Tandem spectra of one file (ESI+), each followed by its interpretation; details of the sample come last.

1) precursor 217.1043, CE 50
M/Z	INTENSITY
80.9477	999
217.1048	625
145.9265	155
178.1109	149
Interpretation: Likely inorganic or metal-containing ion. This scan alone may not settle the call. The spectrum may be mixed. RT 526 s.

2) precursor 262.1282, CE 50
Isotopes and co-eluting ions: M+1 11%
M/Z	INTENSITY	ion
85.0282	999	C4H5O2+
60.0808	196	C3H10N+
262.1296	196	C11H20NO6+ (precursor)
203.0559	85
205.7781	70
Interpretation: Likely the lipid CAR 4:1;O2 (C11H19NO6, [M+H]+). RT 531 s.

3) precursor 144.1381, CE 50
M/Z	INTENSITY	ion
72.0807	999	C4H10N+
58.0651	165	C3H8N+
Interpretation: Ion C8H18NO+, likely [M+H]+ of C8H17NO; structure open. The spectrum may be mixed. RT 530 s.

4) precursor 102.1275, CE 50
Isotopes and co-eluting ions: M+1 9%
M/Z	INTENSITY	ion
102.1276	999	C6H16N+ (precursor)
58.0653	94	C3H8N+
46.0652	72	C2H8N+
74.0963	71	C4H12N+
Interpretation: Likely Triethylamine, CCN(CC)CC (C6H15N, [M+H]+). Likely class: Organonitrogen compounds. RT 534 s.
Candidates for C6H15N [M+H]+, with the chance of each: Triethylamine, CCN(CC)CC (71%) | not listed (29%)

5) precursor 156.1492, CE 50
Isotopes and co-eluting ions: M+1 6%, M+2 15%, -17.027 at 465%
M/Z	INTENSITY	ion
113.1075	999	C6H13N2+
96.0811	316	C6H10N+
53.0345	248
84.9354	209
Interpretation: Ion C8H18N3+, likely [M+H]+ of C8H17N3; structure open. RT 529 s.
Candidates for C8H17N3 [M+H]+, with the chance of each: CC1NC2CCN(C)CC2N1 (11%) | 2-(2-propyl-4,5-dihydroimidazol-1-yl)ethanamine, CCCC1=NCCN1CCN (5%) | not listed (84%)

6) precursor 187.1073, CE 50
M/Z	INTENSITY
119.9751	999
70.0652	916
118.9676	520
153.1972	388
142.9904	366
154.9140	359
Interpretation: Ion formula C8H15N2O3+; adduct and structure open. This scan alone may not settle the call. Some main peaks are unassigned, so the spectrum may be mixed. The spectrum may be mixed. RT 532 s.

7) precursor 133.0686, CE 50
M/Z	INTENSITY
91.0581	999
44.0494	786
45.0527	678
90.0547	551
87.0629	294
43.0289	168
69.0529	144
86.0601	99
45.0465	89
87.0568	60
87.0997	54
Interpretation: Ion formula C5H10NO3+; adduct and structure open. The selected precursor is its M+1 isotope peak. The spectrum may be mixed. RT 532 s.

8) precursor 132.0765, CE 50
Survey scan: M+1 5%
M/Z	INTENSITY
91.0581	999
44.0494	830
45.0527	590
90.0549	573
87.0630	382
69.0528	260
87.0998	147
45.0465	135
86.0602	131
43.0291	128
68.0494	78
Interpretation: Ion formula C4H10N3O2+; adduct and structure open. Some main peaks are unassigned, so the spectrum may be mixed. RT 531 s.

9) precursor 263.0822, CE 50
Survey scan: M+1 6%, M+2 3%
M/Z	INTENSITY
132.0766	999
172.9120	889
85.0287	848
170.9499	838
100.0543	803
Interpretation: Ion formula probably C8H20KN2O3S+. Another ion of the same compound would help confirm this. RT 531 s.

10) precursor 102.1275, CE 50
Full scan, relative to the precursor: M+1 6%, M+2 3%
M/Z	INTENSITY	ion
102.1276	999	C6H16N+ (precursor)
74.0965	118	C4H12N+
46.0652	105	C2H8N+
58.0652	61	C3H8N+
48.8972	37
Interpretation: Likely Triethylamine, CCN(CC)CC (C6H15N, [M+H]+). Likely class: Organonitrogen compounds. RT 529 s.
Candidates for C6H15N [M+H]+, with the chance of each: Triethylamine, CCN(CC)CC (71%) | not listed (29%)

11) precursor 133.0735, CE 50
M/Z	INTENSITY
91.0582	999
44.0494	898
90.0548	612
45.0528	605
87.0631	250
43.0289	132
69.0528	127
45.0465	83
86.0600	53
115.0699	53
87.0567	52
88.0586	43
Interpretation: Low-mass fragments fit 90.0548 C3H8NO2+, 86.0600 C4H8NO+, 44.0494 C2H6N+. The spectrum may be mixed. RT 533 s.

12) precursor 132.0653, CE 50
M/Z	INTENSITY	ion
90.0548	999	C3H8NO2+
44.0494	873	C2H6N+
86.0599	461	C4H8NO+
68.0494	214	C4H6N+
132.0652	179	C5H10NO3+ (precursor)
43.0290	119
86.0963	104
87.0552	48
Interpretation: [M+H]+ of C5H9NO3; best candidate, uncertain: N-acetylalanine, CC(=O)NC(C)C(=O)O. Likely class: Carboxylic acids and derivatives. The spectrum may be mixed. RT 531 s.
Candidates for C5H9NO3 [M+H]+, with the chance of each: N-acetylalanine, CC(=O)NC(C)C(=O)O (70%) | not listed (30%)

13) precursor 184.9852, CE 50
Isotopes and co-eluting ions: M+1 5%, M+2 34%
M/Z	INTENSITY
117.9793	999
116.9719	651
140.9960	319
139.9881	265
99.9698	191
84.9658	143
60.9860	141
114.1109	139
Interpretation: Likely inorganic or metal-containing ion. RT 530 s.

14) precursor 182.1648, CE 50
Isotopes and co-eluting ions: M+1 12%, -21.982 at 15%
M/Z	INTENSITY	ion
139.1231	999	C8H15N2+
111.0920	410	C6H11N2+
131.1318	213
131.1081	193
Interpretation: Ion C10H20N3+, likely [M+H]+ of C10H19N3; structure open. RT 527 s.

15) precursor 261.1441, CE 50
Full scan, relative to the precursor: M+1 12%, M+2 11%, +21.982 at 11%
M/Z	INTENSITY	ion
86.0963	999	C5H12N+
84.0444	827	C4H6NO+
132.1027	285	C6H14NO2+
198.1107	209
111.8634	175
58.8992	147
57.8975	140
Interpretation: Ion formula C11H21N2O5+; adduct and structure open. Likely class: Carboxylic acids and derivatives. This scan alone may not settle the call. RT 531 s.
Candidates for C11H20N2O5 [M+H]+, with the chance of each: gamma-Glu-Ile, CCC(C)C(NC(=O)CCC(N)C(=O)O)C(=O)O (25%) | 2-[[(4S)-4-amino-4-carboxybutanoyl]amino]hexanoic acid, CCCCC(NC(=O)CCC(N)C(=O)O)C(=O)O (9%) | Glu-Leu, CC(C)CC(NC(=O)C(N)CCC(=O)O)C(=O)O (9%) | gamma-Glutamylleucine, CC(C)CC(NC(=O)CCC(N)C(=O)O)C(=O)O (5%) | not listed (52%)

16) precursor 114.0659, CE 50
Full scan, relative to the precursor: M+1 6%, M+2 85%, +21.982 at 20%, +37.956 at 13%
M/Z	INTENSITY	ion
114.0658	999	C4H8N3O+ (precursor)
44.0494	887	C2H6N+
72.0808	265
68.0494	120
43.0177	114	C2H3O+
58.0652	86	C3H8N+
86.0714	43	C3H8N3+
Interpretation: Likely Creatinine, CN1CC(=O)NC1=N (C4H7N3O, [M+H]+). Likely class: Carboxylic acids and derivatives. RT 531 s.
Candidates for C4H7N3O [M+H]+, with the chance of each: Creatinine, CN1CC(=O)NC1=N (87%) | not listed (13%)

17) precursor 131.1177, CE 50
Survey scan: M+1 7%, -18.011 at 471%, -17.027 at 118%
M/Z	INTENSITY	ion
90.0549	999
44.0494	847	C2H6N+
131.1180	586	C6H15N2O+ (precursor)
86.0601	216	C4H8NO+
43.0291	167
68.0495	141	C4H6N+
88.0758	84	C4H10NO+
70.0651	65	C4H8N+
59.9962	47
121.1270	40
Interpretation: Ion formula C6H15N2O+; adduct and structure open. RT 533 s.

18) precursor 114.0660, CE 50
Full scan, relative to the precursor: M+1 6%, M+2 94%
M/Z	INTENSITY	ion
44.0494	999	C2H6N+
114.0659	929	C4H8N3O+ (precursor)
72.0809	410
86.0601	104
43.0178	79	C2H3O+
58.0651	66	C3H8N+
68.0497	59
48.0684	53
86.0711	53	C3H8N3+
Interpretation: Likely Creatinine, CN1CC(=O)NC1=N (C4H7N3O, [M+H]+). Likely class: Carboxylic acids and derivatives. RT 526 s.
Candidates for C4H7N3O [M+H]+, with the chance of each: Creatinine, CN1CC(=O)NC1=N (87%) | not listed (13%)

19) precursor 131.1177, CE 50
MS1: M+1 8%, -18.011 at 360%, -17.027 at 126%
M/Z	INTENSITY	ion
131.1177	999	C6H15N2O+ (precursor)
70.0652	84	C4H8N+
86.0609	81	C4H8NO+
44.0494	73	C2H6N+
88.0754	72	C4H10NO+
Interpretation: Ion C6H15N2O+, likely [M+H]+ of C6H14N2O; structure open. RT 527 s.

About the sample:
Instrument: Thermo Orbitrap Exploris 240
Run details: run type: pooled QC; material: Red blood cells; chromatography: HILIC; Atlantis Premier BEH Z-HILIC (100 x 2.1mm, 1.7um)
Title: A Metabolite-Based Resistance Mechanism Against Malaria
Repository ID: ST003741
